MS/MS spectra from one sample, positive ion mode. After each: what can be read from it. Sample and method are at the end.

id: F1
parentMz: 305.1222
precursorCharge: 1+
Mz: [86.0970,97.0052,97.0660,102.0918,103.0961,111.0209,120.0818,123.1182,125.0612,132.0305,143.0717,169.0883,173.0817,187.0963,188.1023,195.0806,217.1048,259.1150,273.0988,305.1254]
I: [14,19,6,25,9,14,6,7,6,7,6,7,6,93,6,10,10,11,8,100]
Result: Low-mass fragments fit 120.0818 C8H10N+, 102.0918 C5H12NO+, 86.0970 C5H12N+. Elutes at 0.9 min.

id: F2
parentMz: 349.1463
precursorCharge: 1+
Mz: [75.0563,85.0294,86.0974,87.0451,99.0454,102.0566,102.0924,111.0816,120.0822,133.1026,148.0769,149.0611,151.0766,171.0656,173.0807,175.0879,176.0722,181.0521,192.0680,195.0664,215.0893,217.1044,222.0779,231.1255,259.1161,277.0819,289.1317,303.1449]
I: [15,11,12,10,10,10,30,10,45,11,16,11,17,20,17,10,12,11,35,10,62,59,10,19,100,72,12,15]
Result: Precursor loses C5H8O4 to 217.1044. Low-mass fragments fit 86.0974 C5H12N+. Elutes at 1.4 min.

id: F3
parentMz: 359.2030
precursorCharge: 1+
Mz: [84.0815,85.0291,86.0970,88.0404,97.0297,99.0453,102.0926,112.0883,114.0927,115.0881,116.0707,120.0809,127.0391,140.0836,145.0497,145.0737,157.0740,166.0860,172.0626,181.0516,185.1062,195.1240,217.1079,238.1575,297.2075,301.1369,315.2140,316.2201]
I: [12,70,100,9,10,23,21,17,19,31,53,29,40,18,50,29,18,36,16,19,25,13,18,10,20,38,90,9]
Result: Precursor loses CO2 to 315.2140. Low-mass fragments fit 120.0809 C8H10N+, 116.0707 C5H10NO2+, 86.0970 C5H12N+, 85.0291 C4H5O2+, 84.0815 C5H10N+. Elutes at 0.6 min.

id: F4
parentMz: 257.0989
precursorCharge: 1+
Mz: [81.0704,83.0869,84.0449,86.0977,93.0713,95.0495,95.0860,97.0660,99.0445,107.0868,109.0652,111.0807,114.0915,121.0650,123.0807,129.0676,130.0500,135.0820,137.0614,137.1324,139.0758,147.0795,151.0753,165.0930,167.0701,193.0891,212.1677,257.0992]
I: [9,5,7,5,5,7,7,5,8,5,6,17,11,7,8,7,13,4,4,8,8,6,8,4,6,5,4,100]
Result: Low-mass fragments fit 121.0650 C8H9O+, 111.0807 C7H11O+, 99.0445 C5H7O2+, 95.0860 C7H11+, 95.0495 C6H7O+, 81.0704 C6H9+. Elutes at 1.5 min.

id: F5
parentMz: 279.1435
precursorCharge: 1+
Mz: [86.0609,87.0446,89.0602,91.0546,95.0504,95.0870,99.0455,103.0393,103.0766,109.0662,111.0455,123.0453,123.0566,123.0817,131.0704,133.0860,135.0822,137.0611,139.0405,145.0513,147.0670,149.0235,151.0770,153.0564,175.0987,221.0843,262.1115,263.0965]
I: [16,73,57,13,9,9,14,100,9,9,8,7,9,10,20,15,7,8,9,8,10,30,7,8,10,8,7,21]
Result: Likely formula C12H22O7 ([M+H]+, ion C12H23O7+). (p = 0.74). Elutes at 1.6 min.
Candidates for C12H22O7 [M+H]+, with the chance of each: 26% 1,4,7,10,13,16-hexaoxacyclooctadecan-2-one, O=C1COCCOCCOCCOCCOCCO1; 74% something else
Annotated peaks: 149.0235: C8H5O3+; 131.0704: C6H11O3+; 103.0393: C4H7O3+; 91.0546: C7H7+; 89.0602: C4H9O2+; 87.0446: C4H7O2+

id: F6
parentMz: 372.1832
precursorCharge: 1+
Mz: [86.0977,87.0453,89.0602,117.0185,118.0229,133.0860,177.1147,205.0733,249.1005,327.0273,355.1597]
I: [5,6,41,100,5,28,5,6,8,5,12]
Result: Likely formula C14H26O10 ([M+NH4]+, ion C14H30NO10+). (p = 0.88). Elutes at 1.4 min.
Candidates for C14H26O10 [M+NH4]+, with the chance of each: 22% O=C(O)C(=O)OCCOCCOCCOCCOCCOCCO (in silico); 78% something else
Annotated peaks: 355.1597: C14H27O10+; 117.0185: C4H5O4+; 89.0602: C4H9O2+

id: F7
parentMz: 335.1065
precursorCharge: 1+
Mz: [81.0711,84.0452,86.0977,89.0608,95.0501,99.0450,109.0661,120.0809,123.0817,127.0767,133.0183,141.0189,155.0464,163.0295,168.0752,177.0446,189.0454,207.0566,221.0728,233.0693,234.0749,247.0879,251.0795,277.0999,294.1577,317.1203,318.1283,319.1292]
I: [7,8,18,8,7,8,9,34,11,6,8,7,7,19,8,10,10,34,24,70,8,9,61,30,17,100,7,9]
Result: Low-mass fragments fit 141.0189 C6H5O4+, 120.0809 C8H10N+, 99.0450 C5H7O2+, 95.0501 C6H7O+, 84.0452 C4H6NO+. Elutes at 1.5 min.

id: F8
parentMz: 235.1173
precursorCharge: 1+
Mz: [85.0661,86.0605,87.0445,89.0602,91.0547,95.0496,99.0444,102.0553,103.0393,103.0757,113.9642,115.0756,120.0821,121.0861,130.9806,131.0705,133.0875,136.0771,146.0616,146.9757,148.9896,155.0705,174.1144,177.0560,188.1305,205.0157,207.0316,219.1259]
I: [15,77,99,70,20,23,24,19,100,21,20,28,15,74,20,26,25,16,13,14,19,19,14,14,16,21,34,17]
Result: Precursor loses C5H8O4 to 103.0757, C6H10O4 to 89.0602. Low-mass fragments fit 131.0705 C6H11O3+, 121.0861 C5H13O3+, 115.0756 C6H11O2+, 103.0757 C5H11O2+, 103.0393 C4H7O3+, 102.0553 C4H8NO2+, 99.0444 C5H7O2+, 95.0496 C6H7O+, 91.0547 C7H7+, 89.0602 C4H9O2+, 87.0445 C4H7O2+, 86.0605 C4H8NO+. Elutes at 0.7 min.

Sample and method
Listed for the study as a whole: Homo sapiens, environmental samples
Acquired on: Orbitrap (Q-Exactive)
Study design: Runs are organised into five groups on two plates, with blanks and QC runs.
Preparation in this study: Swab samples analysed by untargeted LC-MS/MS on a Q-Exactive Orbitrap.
Material: swab
Repository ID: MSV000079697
